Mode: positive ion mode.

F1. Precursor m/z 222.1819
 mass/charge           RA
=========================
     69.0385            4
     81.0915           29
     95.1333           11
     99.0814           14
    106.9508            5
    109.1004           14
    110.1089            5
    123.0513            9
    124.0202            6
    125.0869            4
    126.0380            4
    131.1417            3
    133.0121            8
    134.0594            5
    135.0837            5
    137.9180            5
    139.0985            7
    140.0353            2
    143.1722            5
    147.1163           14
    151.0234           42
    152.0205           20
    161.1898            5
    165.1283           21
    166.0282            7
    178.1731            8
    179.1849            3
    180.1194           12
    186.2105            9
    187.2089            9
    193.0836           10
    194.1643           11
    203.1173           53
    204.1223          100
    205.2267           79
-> Ion formula probably C12H25NNaO+. This ion alone may not settle the call. Much of the strong signal is not assigned to this ion. Retention time: 13.5 min.

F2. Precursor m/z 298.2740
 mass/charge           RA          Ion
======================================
     95.0851           13     C7H11+
     97.1006           13     C7H13+
     98.9749           31
    107.0852            2     C8H11+
    109.1008           16     C8H13+
    110.1036            3
    111.1164            6     C8H15+
    121.0909            2
    121.1009            5     C9H13+
    122.1041            3
    123.1165           10     C9H15+
    125.1326            3     C9H17+
    128.1141            4
    135.1164            6    C10H15+
    136.1200            4
    137.1318            6    C10H17+
    141.1273            3    C9H17O+
    142.1304            4
    149.1329            4    C11H17+
    151.1480            3    C11H19+
    154.1301            3
    163.1478            6    C12H19+
    165.1625            3
    181.1587            4   C12H21O+
    193.1581            2
    235.2427            9    C17H31+
    238.1475            7
    245.2289            5
    253.2540            5
    256.1570            8
    256.2623            8  C16H34NO+
    263.2390           11
    270.2787           11  C17H36NO+
    280.2633           18  C18H34NO+
    281.2361           23
    298.2739          100 C18H36NO2+ (precursor)
-> Ion formula probably C18H36NO2+. (p = 0.80). Retention time: 13.5 min.

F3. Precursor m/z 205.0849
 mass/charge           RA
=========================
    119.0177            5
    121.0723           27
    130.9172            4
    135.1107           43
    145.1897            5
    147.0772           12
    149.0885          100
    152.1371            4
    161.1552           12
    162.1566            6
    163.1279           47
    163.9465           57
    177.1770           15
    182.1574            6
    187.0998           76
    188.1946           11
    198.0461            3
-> Ion formula probably C12H13O3+. A better scan would help confirm this. Much of the strong signal is not assigned to this ion. Retention time: 13.5 min.

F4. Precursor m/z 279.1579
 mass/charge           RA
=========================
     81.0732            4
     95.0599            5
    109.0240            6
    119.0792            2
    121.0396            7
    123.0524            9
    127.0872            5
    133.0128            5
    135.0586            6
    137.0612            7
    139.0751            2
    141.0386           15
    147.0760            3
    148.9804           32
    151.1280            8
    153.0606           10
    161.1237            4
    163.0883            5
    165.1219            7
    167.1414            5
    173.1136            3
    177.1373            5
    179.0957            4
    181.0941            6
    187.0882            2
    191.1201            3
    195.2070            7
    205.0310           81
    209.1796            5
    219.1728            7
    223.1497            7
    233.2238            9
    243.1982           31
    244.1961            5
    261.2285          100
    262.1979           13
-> Ion formula C16H23O4+; adduct and structure open. A better scan would help confirm this. Much of the strong signal is not assigned to this ion. Retention time: 13.6 min.

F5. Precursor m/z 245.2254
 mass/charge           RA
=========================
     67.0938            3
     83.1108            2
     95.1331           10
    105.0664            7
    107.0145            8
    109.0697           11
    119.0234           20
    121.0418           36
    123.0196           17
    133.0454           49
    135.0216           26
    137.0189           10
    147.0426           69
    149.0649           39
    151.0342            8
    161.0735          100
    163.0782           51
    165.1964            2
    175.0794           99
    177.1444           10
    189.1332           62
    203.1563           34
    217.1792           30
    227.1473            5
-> Ion formula C18H29+; adduct and structure open. A better scan would help confirm this. Much of the strong signal is not assigned to this ion. Retention time: 13.6 min.

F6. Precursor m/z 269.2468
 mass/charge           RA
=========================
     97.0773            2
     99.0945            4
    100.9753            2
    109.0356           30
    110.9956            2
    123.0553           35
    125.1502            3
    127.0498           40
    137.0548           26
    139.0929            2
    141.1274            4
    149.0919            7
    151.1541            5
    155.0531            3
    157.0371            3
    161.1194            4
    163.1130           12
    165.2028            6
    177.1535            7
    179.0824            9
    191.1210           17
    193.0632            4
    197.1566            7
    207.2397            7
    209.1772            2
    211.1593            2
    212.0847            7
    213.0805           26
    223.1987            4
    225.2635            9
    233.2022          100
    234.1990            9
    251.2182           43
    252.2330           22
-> Ion formula C17H33O2+; adduct and structure open. A better scan would help confirm this. Much of the strong signal is not assigned to this ion. Retention time: 13.7 min.

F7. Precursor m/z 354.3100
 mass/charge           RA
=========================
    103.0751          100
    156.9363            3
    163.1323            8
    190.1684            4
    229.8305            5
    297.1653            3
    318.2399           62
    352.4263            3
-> Reads as siloxane background ion. A better scan would help confirm this. (p = 0.93). Retention time: 13.8 min.

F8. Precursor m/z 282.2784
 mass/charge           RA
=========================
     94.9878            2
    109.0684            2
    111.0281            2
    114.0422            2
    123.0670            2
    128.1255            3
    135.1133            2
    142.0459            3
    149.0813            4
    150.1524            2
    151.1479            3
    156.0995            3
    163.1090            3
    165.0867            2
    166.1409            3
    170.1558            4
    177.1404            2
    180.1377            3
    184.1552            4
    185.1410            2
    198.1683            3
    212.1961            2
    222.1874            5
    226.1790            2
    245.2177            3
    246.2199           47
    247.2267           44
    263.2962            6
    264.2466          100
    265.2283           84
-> Ion formula C18H36NO+; adduct and structure open. A better scan would help confirm this. Much of the strong signal is not assigned to this ion. Retention time: 13.8 min.

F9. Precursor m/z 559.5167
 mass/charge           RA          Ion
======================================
    245.1471            3
    263.1847            5
    280.2002           45
    402.3471            5
    416.3877           15  C28H50NO+
    418.4472            2
    430.4182           13  C30H54O+•
    444.4317            6
    507.5005            5
    524.5145           52
    525.4611            7
    541.6877            4
    542.5189          100 C36H66N2O+•
-> Ion formula probably C36H67N2O2+. A better scan would help confirm this. (p = 0.80). Retention time: 13.9 min.

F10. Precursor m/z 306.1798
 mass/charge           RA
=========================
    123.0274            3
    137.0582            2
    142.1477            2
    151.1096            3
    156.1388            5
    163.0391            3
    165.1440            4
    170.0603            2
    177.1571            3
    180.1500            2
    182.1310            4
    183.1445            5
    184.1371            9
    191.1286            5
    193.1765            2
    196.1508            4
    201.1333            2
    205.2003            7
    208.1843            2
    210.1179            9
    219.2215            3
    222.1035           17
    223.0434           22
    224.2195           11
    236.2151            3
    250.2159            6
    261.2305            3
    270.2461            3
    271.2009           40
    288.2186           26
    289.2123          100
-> Ion formula probably C16H24N3O3+. A better scan would help confirm this. Much of the strong signal is not assigned to this ion. Retention time: 14.1 min.

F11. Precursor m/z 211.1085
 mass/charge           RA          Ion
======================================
     91.0538           14      C7H7+
     95.0851           12     C7H11+
     98.9838          100     H4O4P+
    105.0738            5
    109.1006           20     C8H13+
    123.1165            8
    127.0753            7
    137.0956            8
    137.1075           20
    147.1176            6
    151.1118           16
    151.1230           15
    155.0858            5
    155.1414            6
    165.1284            8
    165.1632           10
    169.0905            8
    192.9952            6
    193.1208           16
    193.1603           11
    211.1091           26 C8H20O4P+ (precursor)
-> Ion formula probably C8H20O4P+. A better scan would help confirm this. (p = 0.69). Retention time: 14.1 min.
Candidates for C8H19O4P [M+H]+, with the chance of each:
  Di-n-butyl phosphate, CCCCOP(=O)(O)OCCCC 19%
  Octyl dihydrogen phosphate, CCCCCCCCOP(=O)(O)O 3%
  2-Ethylhexyl dihydrogen phosphate, CCCCC(CC)COP(=O)(O)O 3%
  none of these 75%

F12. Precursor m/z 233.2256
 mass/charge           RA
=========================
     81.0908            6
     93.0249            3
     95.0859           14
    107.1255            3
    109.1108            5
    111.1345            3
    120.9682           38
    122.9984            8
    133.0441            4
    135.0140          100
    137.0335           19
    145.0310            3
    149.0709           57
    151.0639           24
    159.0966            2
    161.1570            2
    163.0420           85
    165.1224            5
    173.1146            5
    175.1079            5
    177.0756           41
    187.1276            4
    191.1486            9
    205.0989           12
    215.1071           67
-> Ion formula C17H29+; adduct and structure open. A better scan would help confirm this. Much of the strong signal is not assigned to this ion. Retention time: 14.3 min.

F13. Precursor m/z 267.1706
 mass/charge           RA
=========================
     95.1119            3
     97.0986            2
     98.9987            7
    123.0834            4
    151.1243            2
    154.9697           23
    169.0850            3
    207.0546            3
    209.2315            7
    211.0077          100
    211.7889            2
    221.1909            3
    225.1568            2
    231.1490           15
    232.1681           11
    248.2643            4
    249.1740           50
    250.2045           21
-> Ion formula C12H28O4P+; adduct and structure open. A better scan would help confirm this. Much of the strong signal is not assigned to this ion. Retention time: 14.4 min.

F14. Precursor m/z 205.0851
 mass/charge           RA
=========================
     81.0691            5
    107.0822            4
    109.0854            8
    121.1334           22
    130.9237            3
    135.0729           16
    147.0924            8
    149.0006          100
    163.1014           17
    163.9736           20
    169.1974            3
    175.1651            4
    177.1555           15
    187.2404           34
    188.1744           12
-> Ion formula probably C12H13O3+. A better scan would help confirm this. Much of the strong signal is not assigned to this ion. Retention time: 14.5 min.

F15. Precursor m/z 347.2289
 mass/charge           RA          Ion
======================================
    174.0888            1
    188.1048            1
    202.1201            3 C11H17NNaO+
    206.1151           22 C10H17NNaO2+
    220.1306           52 C11H19NNaO2+
    221.1259            7 C10H18N2NaO2+
    234.1463           22 C12H21NNaO2+
    235.1412            6 C11H20N2NaO2+
    248.1619           16 C13H23NNaO2+
    249.1576            1
    262.1775            7 C14H25NNaO2+
    273.1572            2
    276.1934            2 C15H27NNaO2+
    287.1727            2
    300.2294            8
    329.2203            3 C18H30N2NaO2+
    347.2299          100 C18H32N2NaO3+ (precursor)
-> Ion formula probably C18H32N2NaO3+. (p = 0.56). Retention time: 14.6 min.

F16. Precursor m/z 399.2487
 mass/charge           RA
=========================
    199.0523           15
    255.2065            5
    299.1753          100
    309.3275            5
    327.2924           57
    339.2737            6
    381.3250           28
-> Ion formula probably C18H40O7P+. A better scan would help confirm this. Retention time: 14.8 min.

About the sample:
Organism: Homo sapiens
MS platform: LTQ Orbitrap Velos
Study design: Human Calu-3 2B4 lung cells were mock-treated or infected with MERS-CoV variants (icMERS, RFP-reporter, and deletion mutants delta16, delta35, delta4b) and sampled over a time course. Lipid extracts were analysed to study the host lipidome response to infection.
Time: 3 hours
Material: Calu-3 2B4 cells
Treatment: MERS-CoV delta4b mutant infection
Method: lipidomics, positive mode
Title: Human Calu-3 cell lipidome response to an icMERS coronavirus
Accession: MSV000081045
